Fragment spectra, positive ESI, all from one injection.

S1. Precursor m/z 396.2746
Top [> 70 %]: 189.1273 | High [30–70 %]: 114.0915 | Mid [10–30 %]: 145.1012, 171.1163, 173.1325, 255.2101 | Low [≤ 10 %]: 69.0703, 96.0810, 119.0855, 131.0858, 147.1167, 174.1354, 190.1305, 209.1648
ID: Small ions: 173.1325 C13H17+, 145.1012 C11H13+, 131.0858 C10H11+, 119.0855 C9H11+, 96.0810 C6H10N+. No confident formula. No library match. Retention time: 189 s.

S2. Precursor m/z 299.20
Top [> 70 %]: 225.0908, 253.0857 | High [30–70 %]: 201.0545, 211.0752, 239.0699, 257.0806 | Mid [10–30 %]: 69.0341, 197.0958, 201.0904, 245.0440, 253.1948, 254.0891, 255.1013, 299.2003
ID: Small ions: 69.0341 C4H5O+. No confident formula. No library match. Retention time: 189 s.

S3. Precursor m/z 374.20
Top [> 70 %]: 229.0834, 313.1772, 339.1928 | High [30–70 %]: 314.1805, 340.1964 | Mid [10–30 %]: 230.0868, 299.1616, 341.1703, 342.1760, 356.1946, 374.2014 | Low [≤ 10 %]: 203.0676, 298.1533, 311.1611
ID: Best ion formula, uncertain: C20H30NaO5+. The selected precursor is its M+1 isotope peak. Retention time: 190 s.

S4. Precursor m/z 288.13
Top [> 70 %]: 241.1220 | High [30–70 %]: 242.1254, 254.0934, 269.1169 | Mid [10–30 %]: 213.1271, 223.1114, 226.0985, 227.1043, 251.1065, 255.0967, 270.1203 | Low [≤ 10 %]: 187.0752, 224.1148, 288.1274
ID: Likely calcium adduct ion: CaC12H26NO2S+. Retention time: 190 s.

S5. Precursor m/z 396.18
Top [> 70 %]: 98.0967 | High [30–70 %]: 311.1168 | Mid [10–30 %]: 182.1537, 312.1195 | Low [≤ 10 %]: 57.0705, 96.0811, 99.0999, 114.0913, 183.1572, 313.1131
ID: [M+H]+ of C18H26N4O4S; best candidate, uncertain: CC(C)CC(=O)N1CCCC(COc2cccc3c2C(N)=NS(=O)(=O)N3)C1. The selected precursor is its M+1 isotope peak. Retention time: 193 s.

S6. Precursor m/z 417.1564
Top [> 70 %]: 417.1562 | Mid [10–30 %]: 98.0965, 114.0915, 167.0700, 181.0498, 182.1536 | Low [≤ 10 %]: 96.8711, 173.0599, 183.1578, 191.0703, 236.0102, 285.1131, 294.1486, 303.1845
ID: Small ions: 98.0965 C6H12N+. No confident formula. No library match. Retention time: 193 s.

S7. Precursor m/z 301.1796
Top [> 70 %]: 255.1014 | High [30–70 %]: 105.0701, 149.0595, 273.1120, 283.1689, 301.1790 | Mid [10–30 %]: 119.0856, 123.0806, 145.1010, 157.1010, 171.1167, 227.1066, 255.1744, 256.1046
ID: Small ions: 171.1167 C13H15+, 157.1010 C12H13+, 145.1010 C11H13+, 119.0856 C9H11+, 105.0701 C8H9+. No confident formula. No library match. Retention time: 194 s.

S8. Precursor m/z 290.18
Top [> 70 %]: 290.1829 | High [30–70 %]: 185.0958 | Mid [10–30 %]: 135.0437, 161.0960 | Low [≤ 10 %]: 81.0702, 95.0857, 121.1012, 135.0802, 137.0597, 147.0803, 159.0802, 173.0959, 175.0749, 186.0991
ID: Small ions: 95.0857 C7H11+, 81.0702 C6H9+. No confident formula. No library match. Retention time: 194 s.

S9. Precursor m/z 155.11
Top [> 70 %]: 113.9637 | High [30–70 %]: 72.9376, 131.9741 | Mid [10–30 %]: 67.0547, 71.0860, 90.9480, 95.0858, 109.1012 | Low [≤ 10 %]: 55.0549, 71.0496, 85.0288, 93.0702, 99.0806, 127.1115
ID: No confident formula. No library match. Retention time: 194 s.

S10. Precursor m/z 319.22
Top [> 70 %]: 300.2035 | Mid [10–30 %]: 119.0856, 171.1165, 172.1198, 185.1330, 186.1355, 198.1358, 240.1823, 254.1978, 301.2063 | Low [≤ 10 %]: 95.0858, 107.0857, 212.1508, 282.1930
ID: Small ions: 171.1165 C13H15+, 119.0856 C9H11+, 107.0857 C8H11+, 95.0858 C7H11+. No confident formula. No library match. Retention time: 197 s.

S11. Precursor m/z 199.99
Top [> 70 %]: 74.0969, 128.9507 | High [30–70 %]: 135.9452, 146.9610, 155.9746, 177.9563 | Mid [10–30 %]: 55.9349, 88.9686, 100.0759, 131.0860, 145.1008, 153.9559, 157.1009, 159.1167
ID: Likely iron adduct ion: FeC4H13O3Cl+. Retention time: 197 s.

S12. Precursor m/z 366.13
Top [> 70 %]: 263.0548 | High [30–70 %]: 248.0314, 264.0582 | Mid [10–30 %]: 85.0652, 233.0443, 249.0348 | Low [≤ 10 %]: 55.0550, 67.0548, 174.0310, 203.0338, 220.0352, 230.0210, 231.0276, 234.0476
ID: Small ions: 85.0652 C5H9O+, 67.0548 C5H7+. No confident formula. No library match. Retention time: 199 s.

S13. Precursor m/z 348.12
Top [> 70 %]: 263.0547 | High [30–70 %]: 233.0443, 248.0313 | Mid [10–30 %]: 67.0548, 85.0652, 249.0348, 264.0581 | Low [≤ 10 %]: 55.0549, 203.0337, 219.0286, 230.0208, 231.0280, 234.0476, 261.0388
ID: Small ions: 85.0652 C5H9O+, 67.0548 C5H7+, 55.0549 C4H7+. No confident formula. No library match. Retention time: 199 s.

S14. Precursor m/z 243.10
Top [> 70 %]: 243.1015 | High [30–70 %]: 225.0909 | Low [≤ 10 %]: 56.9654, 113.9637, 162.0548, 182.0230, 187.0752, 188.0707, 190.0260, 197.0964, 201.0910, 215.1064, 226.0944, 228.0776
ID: No confident formula. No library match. Retention time: 201 s.

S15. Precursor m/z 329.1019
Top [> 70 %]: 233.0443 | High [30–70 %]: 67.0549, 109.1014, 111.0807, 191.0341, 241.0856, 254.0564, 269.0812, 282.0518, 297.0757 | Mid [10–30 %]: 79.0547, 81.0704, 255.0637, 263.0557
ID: Small ions: 111.0807 C7H11O+, 109.1014 C8H13+, 81.0704 C6H9+, 79.0547 C6H7+, 67.0549 C5H7+. No confident formula. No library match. Retention time: 201 s.

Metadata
Source: Euphorbiaceae
Instrument: Q-Exactive Plus
Study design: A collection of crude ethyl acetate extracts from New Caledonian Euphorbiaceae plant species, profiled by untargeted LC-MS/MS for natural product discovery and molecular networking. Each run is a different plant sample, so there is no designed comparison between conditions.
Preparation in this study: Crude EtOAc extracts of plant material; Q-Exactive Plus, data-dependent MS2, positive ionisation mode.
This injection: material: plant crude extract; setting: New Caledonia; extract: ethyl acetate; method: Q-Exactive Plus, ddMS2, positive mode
Data set: New Caledonian Euphorbiaceae part1
